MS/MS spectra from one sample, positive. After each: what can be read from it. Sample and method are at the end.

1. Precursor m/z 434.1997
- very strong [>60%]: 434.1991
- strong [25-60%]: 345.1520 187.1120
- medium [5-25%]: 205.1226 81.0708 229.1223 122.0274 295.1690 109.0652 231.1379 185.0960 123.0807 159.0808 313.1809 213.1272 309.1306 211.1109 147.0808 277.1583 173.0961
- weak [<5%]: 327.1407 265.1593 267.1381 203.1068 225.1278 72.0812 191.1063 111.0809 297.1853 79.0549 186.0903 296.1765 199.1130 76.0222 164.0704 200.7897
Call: Ion formula probably C23H32NO5S+. (p = 0.63). Collision energy 27.5.
Peak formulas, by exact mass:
- 72.0812 C4H10N+
- 79.0549 C6H7+
- 81.0708 C6H9+
- 109.0652 C7H9O+
- 111.0809 C7H11O+
- 122.0274 C3H8NO2S+
- 123.0807 C8H11O+
- 147.0808 C10H11O+
- 159.0808 C11H11O+
- 173.0961 C12H13O+
- 185.0960 C13H13O+
- 187.1120 C13H15O+
- 191.1063 C12H15O2+
- 203.1068 C13H15O2+
- 205.1226 C13H17O2+
- 213.1272 C15H17O+
- 225.1278 C16H17O+
- 229.1223 C15H17O2+
- 231.1379 C15H19O2+
- 265.1593 C19H21O+
- 267.1381 C18H19O2+
- 277.1583 C20H21O+
- 295.1690 C20H23O2+
- 297.1853 C20H25O2+
- 309.1306 C20H21OS+
- 313.1809 C20H25O3+
- 327.1407 C20H23O2S+
- 345.1520 C20H25O3S+
- 434.1991 C23H32NO5S+ precursor

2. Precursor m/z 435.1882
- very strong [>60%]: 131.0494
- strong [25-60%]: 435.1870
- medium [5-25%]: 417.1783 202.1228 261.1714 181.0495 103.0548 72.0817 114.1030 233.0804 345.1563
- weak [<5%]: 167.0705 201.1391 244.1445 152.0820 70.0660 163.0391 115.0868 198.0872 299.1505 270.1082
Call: Ion formula probably C20H27N4O7+. (p = 0.83). Collision energy 27.5.
Peak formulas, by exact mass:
- 72.0817 C4H10N+
- 103.0548 C8H7+
- 114.1030 C5H12N3+
- 131.0494 C9H7O+
- 167.0705 C9H11O3+
- 181.0495 C9H9O4+
- 201.1391 C13H17N2+
- 202.1228 C13H16NO+
- 233.0804 C13H13O4+
- 244.1445 C14H18N3O+
- 261.1714 C14H21N4O+
- 345.1563 C17H21N4O4+
- 417.1783 C20H25N4O6+
- 435.1870 C20H27N4O7+ precursor

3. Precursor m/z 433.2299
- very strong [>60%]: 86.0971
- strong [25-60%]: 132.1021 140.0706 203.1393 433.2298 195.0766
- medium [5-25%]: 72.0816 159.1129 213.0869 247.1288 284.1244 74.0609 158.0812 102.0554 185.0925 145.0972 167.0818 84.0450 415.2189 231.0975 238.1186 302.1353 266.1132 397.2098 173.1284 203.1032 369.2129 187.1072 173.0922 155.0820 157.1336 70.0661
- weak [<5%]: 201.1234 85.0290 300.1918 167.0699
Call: Ion formula probably C18H33N4O8+. (p = 0.84). Collision energy 27.5.
Peak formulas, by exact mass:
- 70.0661 C4H8N+
- 72.0816 C4H10N+
- 74.0609 C3H8NO+
- 84.0450 C4H6NO+
- 85.0290 C4H5O2+
- 86.0971 C5H12N+
- 102.0554 C4H8NO2+
- 132.1021 C6H14NO2+
- 140.0706 C7H10NO2+
- 145.0972 C6H13N2O2+
- 155.0820 C7H11N2O2+
- 157.1336 C8H17N2O+
- 158.0812 C7H12NO3+
- 159.1129 C7H15N2O2+
- 167.0818 C8H11N2O2+
- 173.0922 C7H13N2O3+
- 173.1284 C8H17N2O2+
- 185.0925 C8H13N2O3+
- 187.1072 C8H15N2O3+
- 195.0766 C9H11N2O3+
- 201.1234 C9H17N2O3+
- 203.1032 C8H15N2O4+
- 203.1393 C9H19N2O3+
- 213.0869 C9H13N2O4+
- 231.0975 C9H15N2O5+
- 238.1186 C11H16N3O3+
- 247.1288 C10H19N2O5+
- 284.1244 C12H18N3O5+
- 300.1918 C14H26N3O4+
- 302.1353 C12H20N3O6+
- 369.2129 C17H29N4O5+
- 397.2098 C18H29N4O6+
- 415.2189 C18H31N4O7+
- 433.2298 C18H33N4O8+ precursor

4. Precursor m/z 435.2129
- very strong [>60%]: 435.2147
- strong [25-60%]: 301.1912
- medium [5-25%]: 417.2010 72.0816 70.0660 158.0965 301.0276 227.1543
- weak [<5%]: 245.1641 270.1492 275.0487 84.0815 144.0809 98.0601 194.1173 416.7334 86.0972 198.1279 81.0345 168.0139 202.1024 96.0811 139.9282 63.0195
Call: By mass alone: 158.0965 C11H12N+, 144.0809 C10H10N+, 98.0601 C5H8NO+, 96.0811 C6H10N+, 84.0815 C5H10N+. Collision energy 27.5.

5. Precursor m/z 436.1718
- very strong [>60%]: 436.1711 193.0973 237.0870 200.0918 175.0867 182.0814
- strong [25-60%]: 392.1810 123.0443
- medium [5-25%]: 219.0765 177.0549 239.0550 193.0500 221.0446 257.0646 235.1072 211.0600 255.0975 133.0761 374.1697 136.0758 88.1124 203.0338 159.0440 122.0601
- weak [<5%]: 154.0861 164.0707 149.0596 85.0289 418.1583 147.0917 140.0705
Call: Ion formula probably C20H26N3O8+. (p = 0.60). Collision energy 27.5.
Peak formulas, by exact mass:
- 88.1124 C5H14N+
- 122.0601 C7H8NO+
- 123.0443 C7H7O2+
- 133.0761 C8H9N2+
- 136.0758 C8H10NO+
- 149.0596 C9H9O2+
- 154.0861 C8H12NO2+
- 159.0440 C10H7O2+
- 164.0707 C9H10NO2+
- 175.0867 C10H11N2O+
- 177.0549 C10H9O3+
- 182.0814 C9H12NO3+
- 193.0500 C10H9O4+
- 193.0973 C10H13N2O2+
- 200.0918 C9H14NO4+
- 203.0338 C11H7O4+
- 211.0600 C10H11O5+
- 219.0765 C11H11N2O3+
- 221.0446 C11H9O5+
- 235.1072 C12H15N2O3+
- 237.0870 C11H13N2O4+
- 239.0550 C11H11O6+
- 255.0975 C11H15N2O5+
- 257.0646 C9H11N3O6+•
- 392.1810 C19H26N3O6+
- 436.1711 C20H26N3O8+ precursor

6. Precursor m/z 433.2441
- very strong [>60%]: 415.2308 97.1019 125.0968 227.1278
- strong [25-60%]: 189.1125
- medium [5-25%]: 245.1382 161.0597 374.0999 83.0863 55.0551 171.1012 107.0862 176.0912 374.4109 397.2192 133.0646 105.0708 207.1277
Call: Likely magnesium adduct ion: MgC18H39N3O5S+. (p = 0.54). Collision energy 27.5.

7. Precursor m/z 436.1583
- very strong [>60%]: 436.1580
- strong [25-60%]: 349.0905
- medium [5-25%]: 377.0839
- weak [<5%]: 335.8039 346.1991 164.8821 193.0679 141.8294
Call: Tentative formulas, best first: C25H26NO4S+ (67% of fragment height); C19H27NNaO9+ (60% of fragment height). Collision energy 27.5.

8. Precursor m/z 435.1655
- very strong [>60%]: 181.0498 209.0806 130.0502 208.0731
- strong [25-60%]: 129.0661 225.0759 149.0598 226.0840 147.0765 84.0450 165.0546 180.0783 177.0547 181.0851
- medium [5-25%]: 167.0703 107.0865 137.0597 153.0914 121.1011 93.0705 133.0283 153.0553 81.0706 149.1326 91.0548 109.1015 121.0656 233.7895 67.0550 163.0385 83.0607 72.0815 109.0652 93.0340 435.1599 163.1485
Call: C22H27O9+; most likely C22H26O9 as [M+H]+. No structure assigned. (p = 0.78). Collision energy 27.5.
Candidates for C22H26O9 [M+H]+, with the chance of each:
- Ciwujiatone, COc1cc(C(=O)C2COC(c3cc(OC)c(O)c(OC)c3)C2CO)cc(OC)c1O, p=29%
- COC(=O)COc1ccccc1OCCOCCOc1ccccc1OCC(=O)OC, p=3%
- none of these, p=68%
Peak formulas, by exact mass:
- 67.0550 C5H7+
- 81.0706 C6H9+
- 91.0548 C7H7+
- 93.0340 C6H5O+
- 93.0705 C7H9+
- 107.0865 C8H11+
- 109.0652 C7H9O+
- 109.1015 C8H13+
- 121.0656 C8H9O+
- 121.1011 C9H13+
- 133.0283 C8H5O2+
- 137.0597 C8H9O2+
- 149.0598 C9H9O2+
- 149.1326 C11H17+
- 153.0553 C8H9O3+
- 153.0914 C9H13O2+
- 163.0385 C9H7O3+
- 163.1485 C12H19+
- 165.0546 C9H9O3+
- 167.0703 C9H11O3+
- 177.0547 C10H9O3+
- 180.0783 C10H12O3+•
- 181.0498 C9H9O4+
- 208.0731 C11H12O4+•
- 209.0806 C11H13O4+
- 225.0759 C11H13O5+
- 226.0840 C11H14O5+•

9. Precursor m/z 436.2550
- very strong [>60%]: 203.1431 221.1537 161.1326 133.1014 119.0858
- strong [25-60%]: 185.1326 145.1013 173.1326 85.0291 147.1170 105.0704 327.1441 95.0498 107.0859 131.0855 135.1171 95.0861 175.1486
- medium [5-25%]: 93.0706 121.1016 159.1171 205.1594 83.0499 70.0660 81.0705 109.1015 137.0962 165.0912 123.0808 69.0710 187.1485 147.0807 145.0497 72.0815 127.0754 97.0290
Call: Tentative formulas, best first: C20H38NO9+ (96% of fragment height). If C20H38NO9+: fragments: 221.1537 C14H21O2+, 205.1594 C14H21O+, 203.1431 C14H19O+, 187.1485 C14H19+, 185.1326 C14H17+, 175.1486 C13H19+, 173.1326 C13H17+, 165.0912 C10H13O2+, 161.1326 C12H17+, 159.1171 C12H15+, 147.1170 C11H15+, 147.0807 C10H11O+, 145.1013 C11H13+, 145.0497 C6H9O4+, 137.0962 C9H13O+, 135.1171 C10H15+, 133.1014 C10H13+, 131.0855 C10H11+, 127.0754 C7H11O2+, 123.0808 C8H11O+, 121.1016 C9H13+, 119.0858 C9H11+, 109.1015 C8H13+, 107.0859 C8H11+, 105.0704 C8H9+, 97.0290 C5H5O2+, 95.0861 C7H11+, 95.0498 C6H7O+, 93.0706 C7H9+, 85.0291 C4H5O2+, 83.0499 C5H7O+, 81.0705 C6H9+, 69.0710 C5H9+. Collision energy 27.5.

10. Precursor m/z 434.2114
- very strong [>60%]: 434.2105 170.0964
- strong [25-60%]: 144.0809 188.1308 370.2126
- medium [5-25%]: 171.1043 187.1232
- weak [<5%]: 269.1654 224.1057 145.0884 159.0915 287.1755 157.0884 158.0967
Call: By mass alone: 170.0964 C12H12N+, 144.0809 C10H10N+. Tentative formulas, best first: C22H32N3O4S+ (91% of fragment height). Collision energy 27.5.

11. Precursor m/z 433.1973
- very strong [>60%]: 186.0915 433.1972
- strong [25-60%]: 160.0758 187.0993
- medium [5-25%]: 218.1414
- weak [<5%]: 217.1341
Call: Tentative formulas, best first: C22H29N2O7+ (94% of fragment height). Top candidate: [M+H]+ of C22H28N2O7. If C22H29N2O7+: fragment formulas: 186.0915 C12H12NO+, 160.0758 C10H10NO+. Collision energy 27.5.

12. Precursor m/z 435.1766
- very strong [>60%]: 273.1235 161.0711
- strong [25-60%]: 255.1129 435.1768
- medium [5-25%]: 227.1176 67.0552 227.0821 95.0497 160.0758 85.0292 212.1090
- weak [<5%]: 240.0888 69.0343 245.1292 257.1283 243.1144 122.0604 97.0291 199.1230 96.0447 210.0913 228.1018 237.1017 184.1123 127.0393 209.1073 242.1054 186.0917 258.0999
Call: Ion formula probably C21H27N2O8+. (p = 0.64). Collision energy 27.5.
Peak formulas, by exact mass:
- 67.0552 C5H7+
- 69.0343 C4H5O+
- 85.0292 C4H5O2+
- 95.0497 C6H7O+
- 160.0758 C10H10NO+
- 161.0711 C9H9N2O+
- 227.0821 C13H11N2O2+
- 227.1176 C14H15N2O+
- 245.1292 C14H17N2O2+
- 255.1129 C15H15N2O2+
- 273.1235 C15H17N2O3+
- 435.1768 C21H27N2O8+ precursor

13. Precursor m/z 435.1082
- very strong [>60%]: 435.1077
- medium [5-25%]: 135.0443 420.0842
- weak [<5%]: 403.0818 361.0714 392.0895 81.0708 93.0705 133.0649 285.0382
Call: Precursor loses CH4O to 403.0818. Tentative formulas, best first: C24H19O8+ (90% of fragment height); C19H24NaO8S+ (95% of fragment height). If C24H19O8+: main product ions: 403.0818 C23H15O7+, 361.0714 C21H13O6+, 135.0443 C8H7O2+. Collision energy 27.5.

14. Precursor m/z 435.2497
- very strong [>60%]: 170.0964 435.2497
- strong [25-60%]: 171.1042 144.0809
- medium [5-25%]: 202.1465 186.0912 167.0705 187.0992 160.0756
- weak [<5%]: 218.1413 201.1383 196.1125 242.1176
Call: By mass alone: 170.0964 C12H12N+, 144.0809 C10H10N+. Tentative formulas, best first: C23H35N2O6+ (97% of fragment height). Collision energy 27.5.

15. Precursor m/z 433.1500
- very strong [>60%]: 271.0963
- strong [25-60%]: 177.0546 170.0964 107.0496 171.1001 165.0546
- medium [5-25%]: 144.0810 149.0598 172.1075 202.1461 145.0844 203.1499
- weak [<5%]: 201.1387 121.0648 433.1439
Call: C22H25O9+; most likely C22H24O9 as [M+H]+. No structure assigned. (p = 0.77). Collision energy 27.5.
Peak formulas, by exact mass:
- 107.0496 C7H7O+
- 149.0598 C9H9O2+
- 165.0546 C9H9O3+
- 177.0546 C10H9O3+
- 271.0963 C16H15O4+

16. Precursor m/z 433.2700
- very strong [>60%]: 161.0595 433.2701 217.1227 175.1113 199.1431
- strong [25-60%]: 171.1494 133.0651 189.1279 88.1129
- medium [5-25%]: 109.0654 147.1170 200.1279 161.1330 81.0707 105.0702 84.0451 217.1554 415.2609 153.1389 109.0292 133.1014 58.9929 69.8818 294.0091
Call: Ion formula probably C24H37N2O5+. (p = 0.81). Collision energy 27.5.
Peak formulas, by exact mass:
- 81.0707 C6H9+
- 84.0451 C4H6NO+
- 88.1129 C5H14N+
- 105.0702 C8H9+
- 109.0292 C6H5O2+
- 109.0654 C7H9O+
- 133.0651 C9H9O+
- 133.1014 C10H13+
- 147.1170 C11H15+
- 153.1389 C9H17N2+
- 161.0595 C10H9O2+
- 161.1330 C12H17+
- 171.1494 C9H19N2O+
- 175.1113 C12H15O+
- 189.1279 C13H17O+
- 200.1279 C10H18NO3+
- 217.1227 C14H17O2+
- 217.1554 C10H21N2O3+
- 415.2609 C24H35N2O4+
- 433.2701 C24H37N2O5+ precursor

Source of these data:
Organism listed for the study: Selaginella moellendorffii
Acquired on: Q Exactive
Project: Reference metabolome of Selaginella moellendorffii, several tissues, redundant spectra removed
